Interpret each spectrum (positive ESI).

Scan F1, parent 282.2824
95.0865; 9 (C7H11+) | 97.0658; 4 (C6H9O+) | 97.1022; 15 (C7H13+) | 100.0767; 7 (C5H10NO+) | 107.0866; 2 (C8H11+) | 109.1023; 7 (C8H13+) | 111.0816; 5 (C7H11O+) | 111.1180; 10 (C8H15+) |
114.0925; 11 (C6H12NO+) | 121.1024; 7 (C9H13+) | 123.1181; 5 (C9H15+) | 125.0972; 5 (C8H13O+) | 125.1337; 3 (C9H17+) | 128.1082; 9 (C7H14NO+) | 135.1181; 9 (C10H15+) | 137.1336; 3 (C10H17+) |
139.1131; 4 (C9H15O+) | 142.1239; 6 (C8H16NO+) | 149.1339; 8 (C11H17+) | 151.1495; 3 (C11H19+) | 153.1289; 3 (C10H17O+) | 156.1398; 5 (C9H18NO+) | 163.1498; 6 | 165.1655; 2 (C12H21+) |
167.1448; 3 (C11H19O+) | 170.1555; 4 (C10H20NO+) | 177.1655; 4 | 181.1604; 2 (C12H21O+) | 184.1712; 3 (C11H22NO+ (C7H14 lost)) | 191.1813; 3 | 198.1871; 3 (C12H24NO+ (C6H12 lost)) | 212.2028; 3 (C13H26NO+ (C5H10 lost)) |
226.2188; 3 (C14H28NO+ (C4H8 lost)) | 247.2444; 31 (C18H31+ (H2O + NH3 lost)) | 265.2554; 30 (C18H33O+ (NH3 lost)) | 282.2820; 100 (precursor)
Result: Likely the lipid FA 18:1 amide (C18H35NO, [M+H]+). RT = 2176 s

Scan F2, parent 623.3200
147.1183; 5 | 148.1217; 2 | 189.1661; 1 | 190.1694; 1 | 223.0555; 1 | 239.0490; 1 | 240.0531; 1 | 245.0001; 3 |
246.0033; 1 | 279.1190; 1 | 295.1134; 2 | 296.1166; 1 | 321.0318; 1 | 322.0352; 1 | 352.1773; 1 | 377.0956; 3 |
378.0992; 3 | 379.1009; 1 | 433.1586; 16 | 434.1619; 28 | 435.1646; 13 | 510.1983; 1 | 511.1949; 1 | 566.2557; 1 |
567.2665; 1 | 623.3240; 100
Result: Ion formula probably C33H51O7P2+. The selected precursor is its M+2 isotope peak. RT = 2237 s

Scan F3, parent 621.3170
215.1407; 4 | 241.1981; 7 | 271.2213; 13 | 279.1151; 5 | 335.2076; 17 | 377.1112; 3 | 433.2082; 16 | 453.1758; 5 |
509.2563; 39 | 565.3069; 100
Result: Ion formula C33H51O7P2+; adduct and structure open. This scan alone may not settle the call. RT = 2333 s

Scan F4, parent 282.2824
93.0710; 2 (C7H9+) | 95.0866; 8 (C7H11+) | 97.0659; 4 (C6H9O+) | 97.1023; 14 (C7H13+) | 100.0768; 7 (C5H10NO+) | 107.0867; 3 (C8H11+) | 109.1024; 7 (C8H13+) | 111.0817; 5 (C7H11O+) |
111.1181; 10 (C8H15+) | 114.0925; 11 (C6H12NO+) | 121.1025; 7 (C9H13+) | 123.1182; 5 (C9H15+) | 125.0974; 5 (C8H13O+) | 125.1338; 3 (C9H17+) | 128.1083; 9 (C7H14NO+) | 135.1182; 9 (C10H15+) |
137.1339; 2 (C10H17+) | 139.1132; 4 (C9H15O+) | 142.1241; 6 (C8H16NO+) | 149.1340; 8 (C11H17+) | 151.1497; 3 (C11H19+) | 153.1288; 3 (C10H17O+) | 156.1400; 5 (C9H18NO+) | 163.1499; 6 |
165.1655; 2 (C12H21+) | 167.1450; 2 (C11H19O+) | 170.1556; 4 (C10H20NO+) | 177.1657; 4 | 184.1713; 4 (C11H22NO+ (C7H14 lost)) | 191.1815; 3 | 198.1874; 3 (C12H24NO+ (C6H12 lost)) | 212.2030; 3 (C13H26NO+ (C5H10 lost)) |
226.2192; 3 (C14H28NO+ (C4H8 lost)) | 247.2446; 31 (C18H31+ (H2O + NH3 lost)) | 265.2555; 29 (C18H33O+ (NH3 lost)) | 282.2821; 100 (precursor)
Result: Likely the lipid FA 18:1 amide (C18H35NO, [M+H]+). RT = 2242 s

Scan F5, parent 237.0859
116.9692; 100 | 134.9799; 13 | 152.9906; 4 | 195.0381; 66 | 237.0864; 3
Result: Probably not a sample metabolite as such: calcium adduct ion, CaC8H21O3S+. This scan alone may not settle the call. RT = 2315 s

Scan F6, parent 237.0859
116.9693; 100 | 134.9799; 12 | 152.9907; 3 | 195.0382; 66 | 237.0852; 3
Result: Probably not a sample metabolite as such: calcium adduct ion, CaC8H21O3S+. This scan alone may not settle the call. RT = 2251 s

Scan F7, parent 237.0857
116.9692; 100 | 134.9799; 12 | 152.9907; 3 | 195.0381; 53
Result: Probably not a sample metabolite as such: calcium adduct ion, CaC8H21O3S+. This scan alone may not settle the call. RT = 2187 s

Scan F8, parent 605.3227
158.9730; 4 | 213.1401; 3 | 215.0768; 9 | 223.0084; 7 | 241.0540; 11 | 243.1628; 6 | 271.1744; 42 | 279.0758; 37 |
297.0973; 15 | 335.1438; 100 | 343.1941; 4 | 353.2921; 4 | 399.2057; 5 | 437.1890; 5 | 493.1755; 19 | 549.2543; 64 (C29H43O6P2+ (C4H8 lost)) |
550.0745; 3
Result: Ion formula C33H51O6P2+; adduct and structure open. Likely class: Benzene and substituted derivatives. This scan alone may not settle the call. RT = 2293 s

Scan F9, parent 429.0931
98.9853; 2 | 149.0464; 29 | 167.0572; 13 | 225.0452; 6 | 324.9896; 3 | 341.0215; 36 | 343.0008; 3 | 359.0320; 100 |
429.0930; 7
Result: Likely siloxane background ion. RT = 2215 s

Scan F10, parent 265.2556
93.0710; 3 (C7H9+) | 95.0867; 15 (C7H11+) | 97.0659; 7 (C6H9O+) | 97.1023; 19 (C7H13+) | 99.0817; 2 (C6H11O+) | 107.0868; 4 (C8H11+) | 109.1024; 12 (C8H13+) | 111.0817; 8 (C7H11O+) |
111.1181; 10 (C8H15+) | 113.0975; 1 (C7H13O+) | 121.1025; 9 (C9H13+) | 123.1182; 6 (C9H15+) | 125.0975; 4 (C8H13O+) | 125.1339; 2 (C9H17+) | 127.1132; 1 (C8H15O+) | 135.1183; 11 (C10H15+) |
137.1339; 4 (C10H17+) | 139.1132; 3 (C9H15O+) | 141.1288; 1 (C9H17O+) | 149.1341; 8 (C11H17+) | 151.1498; 3 (C11H19+) | 153.1290; 2 (C10H17O+) | 155.1450; 1 (C10H19O+) | 163.1500; 5 (C12H19+) |
165.1655; 3 (C12H21+) | 167.1450; 1 (C11H19O+ (C7H14 lost)) | 169.1606; 1 | 177.1657; 3 (C13H21+ (C5H12O lost)) | 179.1807; 1 | 181.1607; 1 (C12H21O+ (C6H12 lost)) | 191.1816; 2 (C14H23+ (C4H10O lost)) | 195.1770; 1 (C13H23O+ (C5H10 lost)) |
205.1970; 1 (C15H25+ (C3H8O lost)) | 209.1921; 1 | 247.2448; 18 (C18H31+ (H2O lost)) | 265.2557; 100 (precursor)
Result: Ion formula probably C18H33O+. RT = 2205 s

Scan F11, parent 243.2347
93.0709; 8 (C7H9+) | 95.0866; 29 (C7H11+) | 97.0659; 11 (C6H9O+) | 97.1023; 27 (C7H13+) | 99.0818; 2 | 101.0609; 12 (C5H9O2+) | 103.0765; 82 (C5H11O2+) | 107.0868; 9 (C8H11+) |
109.1024; 16 (C8H13+) | 111.0817; 9 (C7H11O+) | 111.1180; 6 (C8H15+) | 115.0766; 4 (C6H11O2+) | 117.0923; 40 (C6H13O2+) | 121.1025; 14 (C9H13+) | 123.1182; 6 (C9H15+) | 125.0974; 13 (C8H13O+) |
129.0922; 2 | 131.1080; 17 (C7H15O2+) | 135.1182; 16 | 139.1131; 11 | 145.1238; 14 (C8H17O2+ (C7H14 lost)) | 149.1341; 11 | 153.1292; 8 | 159.1189; 2 |
159.1396; 12 (C9H19O2+ (C6H12 lost)) | 163.1498; 6 (C12H19+ (C3H12O2 lost)) | 167.1446; 4 | 173.1343; 3 | 173.1555; 11 (C10H21O2+ (C5H10 lost)) | 181.1606; 2 | 187.1713; 7 (C11H23O2+ (C4H8 lost)) | 201.1868; 5 (C12H25O2+ (C3H6 lost)) |
205.1972; 7 | 223.2083; 3 | 243.2340; 100 (precursor)
Result: C15H31O2+; most likely C15H30O2 as [M+H]+. No structure assigned. RT = 2302 s.
Candidates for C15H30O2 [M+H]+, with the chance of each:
- Methyl tetradecanoate, CCCCCCCCCCCCCC(=O)OC, p=0.30
- not listed, p=0.70

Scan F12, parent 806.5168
241.1162; 7 (C9H18N2NaO4+) | 370.1395; 50 | 371.1368; 6 | 535.5583; 2 | 588.3595; 100 (C37H47N3NaO2+) | 589.4629; 20
Result: C48H69N3NaO6+; most likely C48H69N3O6 as [M+Na]+. No structure assigned. This scan alone may not settle the call. RT = 2251 s.
Candidates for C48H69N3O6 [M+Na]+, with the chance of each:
- Irganox 3114, CC(C)(C)c1cc(Cn2c(=O)n(Cc3cc(C(C)(C)C)c(O)c(C(C)(C)C)c3)c(=O)n(Cc3cc(C(C)(C)C)c(O)c(C(C)(C)C)c3)c2=O)cc(C(C)(C)C)c1O, p=0.30
- not listed, p=0.70

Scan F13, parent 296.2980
95.0866; 6 (C7H11+) | 97.0659; 2 (C6H9O+) | 97.1023; 9 (C7H13+) | 100.0768; 4 (C5H10NO+) | 107.0868; 2 (C8H11+) | 109.1023; 5 (C8H13+) | 111.0817; 3 (C7H11O+) | 111.1181; 7 (C8H15+) |
114.0926; 8 (C6H12NO+) | 121.1024; 5 (C9H13+) | 123.1182; 4 (C9H15+) | 125.0973; 3 (C8H13O+) | 125.1338; 2 (C9H17+) | 128.1084; 7 (C7H14NO+) | 135.1182; 7 (C10H15+) | 137.1339; 2 (C10H17+) |
139.1131; 3 (C9H15O+) | 142.1241; 6 (C8H16NO+) | 149.1339; 6 (C11H17+) | 153.1286; 2 (C10H17O+) | 156.1400; 4 (C9H18NO+) | 163.1498; 4 | 167.1448; 2 (C11H19O+) | 170.1555; 3 (C10H20NO+) |
177.1655; 3 | 181.1606; 1 (C12H21O+) | 184.1715; 3 (C11H22NO+) | 191.1815; 2 | 198.1873; 3 (C12H24NO+ (C7H14 lost)) | 205.1971; 1 | 212.2026; 2 (C13H26NO+ (C6H12 lost)) | 226.2187; 2 (C14H28NO+ (C5H10 lost)) |
240.2348; 2 (C15H30NO+ (C4H8 lost)) | 261.2606; 15 (C19H33+ (H2O + NH3 lost)) | 279.2712; 15 (C19H35O+ (NH3 lost)) | 296.2979; 100 (precursor)
Result: C19H38NO+; most likely C19H37NO as [M+H]+. No structure assigned. RT = 2285 s

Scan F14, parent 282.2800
95.0866; 4 (C7H11+) | 97.0659; 2 (C6H9O+) | 97.1023; 6 (C7H13+) | 100.0768; 3 (C5H10NO+) | 109.1024; 4 (C8H13+) | 111.0817; 2 (C7H11O+) | 111.1181; 5 (C8H15+) | 114.0926; 6 (C6H12NO+) |
121.1025; 2 (C9H13+) | 123.1182; 3 (C9H15+) | 125.0974; 3 (C8H13O+) | 125.1337; 2 (C9H17+) | 128.1084; 5 (C7H14NO+) | 135.1182; 5 (C10H15+) | 137.1338; 2 (C10H17+) | 139.1131; 2 (C9H15O+) |
142.1241; 4 (C8H16NO+) | 149.1341; 4 (C11H17+) | 151.1499; 2 (C11H19+) | 153.1289; 2 (C10H17O+) | 156.1400; 3 (C9H18NO+) | 163.1499; 3 | 165.1655; 1 (C12H21+) | 167.1448; 1 (C11H19O+) |
170.1557; 3 (C10H20NO+) | 177.1656; 2 | 181.1607; 1 (C12H21O+) | 184.1715; 2 (C11H22NO+ (C7H14 lost)) | 191.1814; 2 | 195.1763; 1 (C13H23O+ (C5H13N lost)) | 198.1874; 2 (C12H24NO+ (C6H12 lost)) | 212.2030; 2 (C13H26NO+ (C5H10 lost)) |
226.2191; 2 (C14H28NO+ (C4H8 lost)) | 247.2447; 20 (C18H31+ (H2O + NH3 lost)) | 265.2556; 23 (C18H33O+ (NH3 lost)) | 282.2822; 100 (precursor)
Result: Tentatively the lipid FA 18:1 amide (C18H35NO, [M+H]+). RT = 2305 s

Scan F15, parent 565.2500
121.1018; 2 | 159.0822; 7 (C11H11O+) | 187.1125; 2 | 193.0421; 5 | 197.1324; 3 | 213.1661; 5 (C16H21+) | 215.1451; 26 (C15H19O+) | 223.0542; 32 |
241.0651; 4 | 243.1773; 4 (C17H23O+) | 271.2083; 33 (C19H27O+) | 279.1171; 46 | 297.1299; 4 | 335.1802; 25 | 377.0954; 13 (C15H23O7P2+) | 397.0614; 2 |
415.4876; 2 | 453.1272; 32 (C21H27O7P2+) | 509.1900; 100 (C25H35O7P2+ (C4H8 lost)) | 525.1613; 3 | 565.2537; 72 (precursor)
Result: Ion formula probably C29H43O7P2+. RT = 2223 s

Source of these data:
Sample origin: Mus musculus
Instrument: LTQ Orbitrap Velos
Study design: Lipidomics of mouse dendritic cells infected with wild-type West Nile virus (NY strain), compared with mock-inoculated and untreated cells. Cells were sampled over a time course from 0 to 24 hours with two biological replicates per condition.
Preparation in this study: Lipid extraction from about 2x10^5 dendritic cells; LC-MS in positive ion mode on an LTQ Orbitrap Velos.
Treatment: untreated
Time: 0 h
Method: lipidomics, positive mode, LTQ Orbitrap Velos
Material: dendritic cells
Title: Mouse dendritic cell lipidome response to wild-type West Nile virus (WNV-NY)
